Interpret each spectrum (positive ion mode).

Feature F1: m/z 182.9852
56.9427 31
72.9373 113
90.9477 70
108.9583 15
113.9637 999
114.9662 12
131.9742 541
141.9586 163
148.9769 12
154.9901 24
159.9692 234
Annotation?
Reads as inorganic or metal-containing ion. Estimated probability 0.80. Eluted at 4.5 min.

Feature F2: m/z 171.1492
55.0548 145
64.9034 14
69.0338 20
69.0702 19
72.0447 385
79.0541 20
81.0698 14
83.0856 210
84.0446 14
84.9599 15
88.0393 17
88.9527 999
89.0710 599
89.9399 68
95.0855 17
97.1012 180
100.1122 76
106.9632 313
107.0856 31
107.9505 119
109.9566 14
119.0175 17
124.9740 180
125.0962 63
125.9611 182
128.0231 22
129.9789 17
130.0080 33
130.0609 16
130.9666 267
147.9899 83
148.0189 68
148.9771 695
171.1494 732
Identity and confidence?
Ion C9H19N2O+, likely [M+H]+ of C9H18N2O; structure open. Some main peaks are unassigned, so the spectrum may be mixed. Eluted at 4.6 min.

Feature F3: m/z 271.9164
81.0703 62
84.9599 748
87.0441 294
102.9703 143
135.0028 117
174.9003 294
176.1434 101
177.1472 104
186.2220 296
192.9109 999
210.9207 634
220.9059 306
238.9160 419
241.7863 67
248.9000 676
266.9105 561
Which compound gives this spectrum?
Reads as inorganic or metal-containing ion. Estimated probability 0.80. Eluted at 4.6 min.

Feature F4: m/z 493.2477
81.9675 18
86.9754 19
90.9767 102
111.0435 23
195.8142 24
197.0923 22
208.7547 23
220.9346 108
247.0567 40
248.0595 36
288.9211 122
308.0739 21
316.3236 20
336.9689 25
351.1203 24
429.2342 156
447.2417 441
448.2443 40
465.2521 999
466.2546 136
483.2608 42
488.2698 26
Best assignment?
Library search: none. Ranked ion formulas (unconfirmed): C32H33N2O3+ (score 0.44, explains 42%). Neutral losses: CO to 465.2521, CH2O2 to 447.2417. Eluted at 4.6 min.

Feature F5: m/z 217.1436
55.0548 80 C4H7+
67.0546 48 C5H7+
69.0772 42
69.0952 37
80.9478 359
81.0702 50 C6H9+
83.0857 221 C6H11+
83.9380 42
90.9768 76
93.0697 83 C7H9+
97.1013 753 C7H13+
107.0858 328 C8H11+
125.0544 50
125.0961 999 C8H13O+
135.0807 199 C9H11O+
139.1116 51 C9H15O+
153.0911 107 C9H13O2+
157.0262 215
171.1379 79 C10H19O2+
176.9711 110
217.1426 423 precursor
Which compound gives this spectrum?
[M+H]+ of C11H20O4; best candidate, uncertain: azelaic acid monoethyl ester, CCOC(=O)CCCCCCCC(=O)O. Estimated probability 0.51. Eluted at 4.6 min.
Candidates for C11H20O4 [M+H]+, with the chance of each: azelaic acid monoethyl ester, CCOC(=O)CCCCCCCC(=O)O (51%); Undecanedioic acid, O=C(O)CCCCCCCCCC(=O)O (3%); none of these (46%)

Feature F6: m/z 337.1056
113.0596 579 C6H9O2+
183.8836 69
232.9280 89
251.2485 56
273.0993 73
324.7480 60
337.1049 999 precursor
Identity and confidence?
Tentative composition C18H18NaO5+. Estimated probability 0.66. Eluted at 4.6 min.

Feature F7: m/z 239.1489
52.0028 45
57.0702 70 C4H9+
64.9292 52
67.0546 142 C5H7+
81.0701 101 C6H9+
84.9602 66
89.0598 999 C4H9O2+
90.9765 126
97.0650 61 C6H9O+
105.0335 86 C7H5O+
107.0855 63 C8H11+
109.1013 93 C8H13+
113.0599 87 C6H9O2+
123.0806 71 C8H11O+
133.0861 337 C6H13O3+
155.8093 61
163.0750 93
203.1425 64
221.1558 66
234.9601 73
Identity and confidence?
Tentatively pentaethylene glycol, OCCOCCOCCOCCOCCO or a related isomer (C10H22O6, [M+H]+). Estimated probability 0.52. Eluted at 4.6 min.
Candidates for C10H22O6 [M+H]+, with the chance of each: pentaethylene glycol, OCCOCCOCCOCCOCCO (44%); none of these (56%)

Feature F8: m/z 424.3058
83.0857 28
90.9767 143
95.0854 62 C7H11+
113.0597 61 C6H9O2+
143.0856 43 C11H11+
145.1011 41 C11H13+
157.1016 44 C12H13+
169.1011 35
183.1170 37
185.1329 41 C14H17+
199.1480 41 C15H19+
209.1329 79 C16H17+
220.9348 84
225.1651 52
227.1434 99 C16H19O+
235.1482 156
243.1382 29
245.1536 156
253.1588 153
254.1631 27
271.1691 281
272.1729 31
285.1852 63
288.9215 47
297.1841 91
311.1999 64 C21H27O2+
317.2263 219
318.2295 30
335.2370 500 C24H31O+
336.2399 85
353.2480 999 C24H33O2+
354.2512 146
371.2589 389 C24H35O3+
372.2619 57
389.2687 213 C24H37O4+
390.2728 31
Which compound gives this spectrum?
[M+NH4]+ of C24H38O5; best candidate, uncertain: 7-Ketodeoxycholic acid, CC(CCC(=O)O)C1CCC2C3C(=O)CC4CC(O)CCC4(C)C3CC(O)C12C. Likely class: Steroids and steroid derivatives. Estimated probability 0.66. Eluted at 4.6 min.
Candidates for C24H38O5 [M+NH4]+, with the chance of each: 7-Ketodeoxycholic acid, CC(CCC(=O)O)C1CCC2C3C(=O)CC4CC(O)CCC4(C)C3CC(O)C12C (66%); none of these (34%)

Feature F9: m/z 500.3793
57.0340 86 C3H5O+
59.0496 999 C3H7O+
90.9768 22
99.0805 13
115.0755 35
117.0911 497 C6H13O2+
126.0219 72
140.0681 28
175.1332 155 C9H19O3+
233.1746 36
245.1395 18
319.0748 17
368.3065 19
447.3466 19
464.2827 91
483.3570 27
Annotation?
[M+NH4]+ of C24H50O9; best candidate, uncertain: PPG (8), CC(O)COC(C)COC(C)COC(C)COC(C)COC(C)COC(C)COC(C)CO. Likely class: Organooxygen compounds. Estimated probability 0.58. Eluted at 4.6 min.
Candidates for C24H50O9 [M+NH4]+, with the chance of each: PPG (8), CC(O)COC(C)COC(C)COC(C)COC(C)COC(C)COC(C)COC(C)CO (58%); CC(O)COC(C)COC(C)COC(C)COCC(C)OCC(C)OCC(C)OCC(C)O (6%); none of these (36%)

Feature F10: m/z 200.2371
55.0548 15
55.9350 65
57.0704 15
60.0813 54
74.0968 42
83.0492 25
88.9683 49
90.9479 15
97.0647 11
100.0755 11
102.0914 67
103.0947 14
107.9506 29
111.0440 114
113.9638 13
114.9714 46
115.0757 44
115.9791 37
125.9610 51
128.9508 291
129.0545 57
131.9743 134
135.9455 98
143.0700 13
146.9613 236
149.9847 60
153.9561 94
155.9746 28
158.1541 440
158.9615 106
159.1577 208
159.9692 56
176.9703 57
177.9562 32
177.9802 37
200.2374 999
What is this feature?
Tentative composition C13H30N+. Some main peaks are unassigned, so the spectrum may be mixed. Eluted at 4.7 min.

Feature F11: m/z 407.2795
69.9177 49
81.0703 53 C6H9+
90.9768 213
95.0860 55 C7H11+
101.0599 48 C5H9O2+ (piece *C(C)CCC(=O)O)
109.1014 59 C8H13+
111.0439 97 C6H7O2+
112.0470 68
119.0858 54 C9H11+
145.1017 60 C11H13+
147.1168 64 C11H15+
159.1162 64 C12H15+
161.1334 62 C12H17+
163.1115 59 C11H15O+
185.1934 55
191.1056 59
197.1326 115 C15H17+
201.1124 191 C10H17O4+
202.1142 59
213.1648 188 C16H21+
235.1487 78
243.1381 533
246.1419 57
271.1708 80
307.2410 446
335.2377 361 C24H31O+
353.2477 999 C24H33O2+
354.2502 217
371.2589 400 C24H35O3+
389.2689 179 C24H37O4+
Best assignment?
[M+H]+ of C24H38O5, probably 3-alpha-7-beta-12-keto, CC(CCC(=O)O)C1CCC2C3C(O)CC4CC(O)CCC4(C)C3CC(=O)C12C. Likely class: Steroids and steroid derivatives. Estimated probability 0.71. Eluted at 4.7 min.
Candidates for C24H38O5 [M+H]+, with the chance of each: 3-alpha-7-beta-12-keto, CC(CCC(=O)O)C1CCC2C3C(O)CC4CC(O)CCC4(C)C3CC(=O)C12C (71%); none of these (29%)

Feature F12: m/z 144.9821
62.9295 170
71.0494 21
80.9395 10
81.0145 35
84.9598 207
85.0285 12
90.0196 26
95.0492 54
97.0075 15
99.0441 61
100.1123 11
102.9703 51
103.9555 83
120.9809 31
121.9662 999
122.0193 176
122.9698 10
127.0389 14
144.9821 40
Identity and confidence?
Reads as inorganic or metal-containing ion. Estimated probability 0.80. Eluted at 4.7 min.

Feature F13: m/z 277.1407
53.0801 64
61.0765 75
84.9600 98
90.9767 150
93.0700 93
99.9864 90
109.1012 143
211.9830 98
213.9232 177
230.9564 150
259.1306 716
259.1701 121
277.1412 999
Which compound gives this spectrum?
Composition C14H22NaO4+; not identified further. Another ion of the same compound would help confirm this. Eluted at 4.7 min.

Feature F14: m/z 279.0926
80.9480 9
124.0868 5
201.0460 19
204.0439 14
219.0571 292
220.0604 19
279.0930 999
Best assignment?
Tentative composition C18H16OP+. Eluted at 4.7 min.

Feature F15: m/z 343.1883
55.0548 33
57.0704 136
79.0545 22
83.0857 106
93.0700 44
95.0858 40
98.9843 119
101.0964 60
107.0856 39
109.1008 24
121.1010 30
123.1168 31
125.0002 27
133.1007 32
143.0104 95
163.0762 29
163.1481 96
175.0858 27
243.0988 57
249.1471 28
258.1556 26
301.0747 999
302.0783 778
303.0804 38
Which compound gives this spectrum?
Composition C14H32O7P+; not identified further. Some main peaks are unassigned, so the spectrum may be mixed. Eluted at 4.8 min.

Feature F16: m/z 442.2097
84.0541 14
130.0650 90 C9H8N+
146.0579 68 C7H9NNaO+
147.0653 20
180.1588 16
188.0684 130 C9H11NNaO2+
189.0748 24
202.0839 366 C10H13NNaO2+
232.9283 25
238.9254 16
261.8317 15
281.1615 22
308.8783 16
313.1512 254 C16H22N2NaO3+
317.1267 296 C18H18N2NaO2+
317.1635 30 C19H22N2NaO+
318.1303 75
325.1522 265 C17H22N2NaO3+
419.9539 16
442.2102 999 precursor
What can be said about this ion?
Ion C25H29N3NaO3+, likely [M+Na]+ of C25H29N3O3; structure open. Estimated probability 0.77. Eluted at 4.8 min.
